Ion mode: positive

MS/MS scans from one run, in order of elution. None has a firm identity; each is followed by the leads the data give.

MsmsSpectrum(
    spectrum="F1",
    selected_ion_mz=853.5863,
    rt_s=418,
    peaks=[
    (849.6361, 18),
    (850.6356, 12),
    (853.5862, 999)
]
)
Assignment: Ion formula probably C42H86NaO15+. This ion alone may not settle the call.

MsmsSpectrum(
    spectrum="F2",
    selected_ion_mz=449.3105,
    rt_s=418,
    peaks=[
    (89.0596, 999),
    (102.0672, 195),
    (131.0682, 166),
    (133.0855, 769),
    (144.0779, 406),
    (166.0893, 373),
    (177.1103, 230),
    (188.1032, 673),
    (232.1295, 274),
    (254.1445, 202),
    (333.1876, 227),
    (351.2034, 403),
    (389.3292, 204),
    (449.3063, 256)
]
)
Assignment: Fragments with one fitting formula: 89.0596 C4H9O2+.

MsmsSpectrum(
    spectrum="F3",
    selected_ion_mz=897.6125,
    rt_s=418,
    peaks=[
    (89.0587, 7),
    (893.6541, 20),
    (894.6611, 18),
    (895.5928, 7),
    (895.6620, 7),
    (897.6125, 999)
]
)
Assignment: Ion formula probably C44H90NaO16+. This ion alone may not settle the call.

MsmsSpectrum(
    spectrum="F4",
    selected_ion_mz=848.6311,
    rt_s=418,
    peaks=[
    (87.0443, 28, "C4H7O2+"),
    (89.0596, 128, "C4H9O2+"),
    (117.0898, 21),
    (133.0868, 171),
    (177.1142, 67),
    (221.1369, 29),
    (241.2520, 19, "C16H33O+"),
    (285.2786, 20, "C18H37O2+"),
    (329.3020, 22),
    (787.5768, 34, "C40H83O14+"),
    (788.5840, 23),
    (831.6061, 70, "C42H87O15+"),
    (832.6003, 35, "C41H86NO15+"),
    (848.6287, 999, "precursor")
]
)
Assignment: Ion formula probably C42H90NO15+. Class: Organooxygen compounds.

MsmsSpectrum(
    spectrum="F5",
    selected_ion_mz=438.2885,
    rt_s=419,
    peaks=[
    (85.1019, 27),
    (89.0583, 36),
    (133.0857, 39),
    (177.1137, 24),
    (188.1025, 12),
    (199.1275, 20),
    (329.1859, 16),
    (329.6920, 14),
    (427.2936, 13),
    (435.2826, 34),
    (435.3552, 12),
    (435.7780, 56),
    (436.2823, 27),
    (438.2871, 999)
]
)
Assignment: No annotation.

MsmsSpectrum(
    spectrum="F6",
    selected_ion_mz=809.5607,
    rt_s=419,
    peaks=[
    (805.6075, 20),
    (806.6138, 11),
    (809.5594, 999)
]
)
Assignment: Ion formula probably C40H82NaO14+. This ion alone may not settle the call.

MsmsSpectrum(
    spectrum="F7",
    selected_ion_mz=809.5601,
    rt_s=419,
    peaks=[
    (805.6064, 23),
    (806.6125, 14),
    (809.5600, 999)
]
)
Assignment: Ion formula probably C40H82NaO14+. This ion alone may not settle the call.

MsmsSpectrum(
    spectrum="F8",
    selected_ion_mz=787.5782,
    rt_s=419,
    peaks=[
    (85.1023, 66),
    (89.0597, 319, "C4H9O2+"),
    (117.0903, 123, "C6H13O2+"),
    (133.0857, 456),
    (177.1119, 300),
    (197.2247, 54),
    (221.1395, 159),
    (265.1622, 55),
    (285.2791, 155, "C18H37O2+"),
    (309.1914, 76, "C14H29O7+"),
    (329.3054, 162, "C20H41O3+"),
    (353.2169, 106, "C16H33O8+"),
    (591.3598, 95, "C26H55O14+"),
    (787.5782, 999, "precursor")
]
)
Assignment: Ion C40H83O14+, likely [M+H]+ of C40H82O14; structure open. Class: Organooxygen compounds.
Structure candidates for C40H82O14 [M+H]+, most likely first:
  CCCCCCCCCCCCCCOCCOCCOCCOCCOCCOCCOCCOCCOCCOCCOCCOCCOCCO: 35%
  other: 65%
